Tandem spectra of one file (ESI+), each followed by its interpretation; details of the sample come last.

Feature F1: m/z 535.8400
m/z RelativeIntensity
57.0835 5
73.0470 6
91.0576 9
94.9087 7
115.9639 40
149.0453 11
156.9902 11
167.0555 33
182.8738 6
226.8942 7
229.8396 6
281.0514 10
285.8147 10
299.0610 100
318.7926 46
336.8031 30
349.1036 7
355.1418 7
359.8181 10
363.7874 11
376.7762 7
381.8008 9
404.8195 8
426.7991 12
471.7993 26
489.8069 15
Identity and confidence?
Reads as inorganic or metal-containing ion. Elutes at 599 s.

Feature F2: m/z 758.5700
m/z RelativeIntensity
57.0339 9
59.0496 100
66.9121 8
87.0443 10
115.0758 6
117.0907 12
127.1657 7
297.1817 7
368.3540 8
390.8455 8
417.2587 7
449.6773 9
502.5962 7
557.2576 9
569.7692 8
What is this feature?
Fragments with one fitting formula: 117.0907 C6H13O2+, 115.0758 C6H11O2+, 87.0443 C4H7O2+, 59.0496 C3H7O+, 57.0339 C3H5O+. Tentative formulas, best first: C42H81NO8P+ (50% of fragment height). Elutes at 600 s.

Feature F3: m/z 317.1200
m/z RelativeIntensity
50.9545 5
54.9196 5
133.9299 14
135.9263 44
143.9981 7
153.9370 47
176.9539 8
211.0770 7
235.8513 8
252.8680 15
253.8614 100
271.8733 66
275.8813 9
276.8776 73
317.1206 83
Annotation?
Ion formula probably C12H22NaO8+. Another ion of the same compound would help confirm this. Some main peaks are unassigned, so the spectrum may be mixed. Elutes at 700 s.

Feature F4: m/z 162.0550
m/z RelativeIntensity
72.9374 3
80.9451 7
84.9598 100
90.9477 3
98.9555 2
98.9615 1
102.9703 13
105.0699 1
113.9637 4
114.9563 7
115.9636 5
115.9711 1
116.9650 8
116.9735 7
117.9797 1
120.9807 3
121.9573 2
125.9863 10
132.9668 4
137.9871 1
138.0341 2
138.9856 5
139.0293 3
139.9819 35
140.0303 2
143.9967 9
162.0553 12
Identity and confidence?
Reads as metal adduct ion. Elutes at 747 s.

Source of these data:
Species: Mus musculus
Mass spectrometer: Q Exactive
Preparation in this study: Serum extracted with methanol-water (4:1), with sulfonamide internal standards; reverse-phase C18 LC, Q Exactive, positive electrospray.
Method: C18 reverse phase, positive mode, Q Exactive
Treatment: control (no sleep deprivation)
Health: healthy
Material: serum
Extract: methanol-water (4:1)
Strain: C57BL/6N
Project: ONR Primary - plasma
